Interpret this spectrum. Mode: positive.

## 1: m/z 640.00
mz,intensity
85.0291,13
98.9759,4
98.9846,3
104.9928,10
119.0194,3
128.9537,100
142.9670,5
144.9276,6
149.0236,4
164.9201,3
Reads as inorganic or metal-containing ion. Confidence 0.80. Elutes at 420 s.

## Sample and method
Organism or sample type: Ovis aries
MS platform: SYNAPT G2 HDMS (Waters)
Preparation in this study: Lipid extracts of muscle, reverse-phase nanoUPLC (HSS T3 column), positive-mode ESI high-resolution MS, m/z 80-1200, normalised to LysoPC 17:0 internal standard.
Material: infraspinatus muscle
Treatment: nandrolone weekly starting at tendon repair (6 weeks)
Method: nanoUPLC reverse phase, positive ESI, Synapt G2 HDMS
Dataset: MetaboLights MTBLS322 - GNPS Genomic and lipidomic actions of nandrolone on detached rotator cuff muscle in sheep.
Keywords: Ovis aries
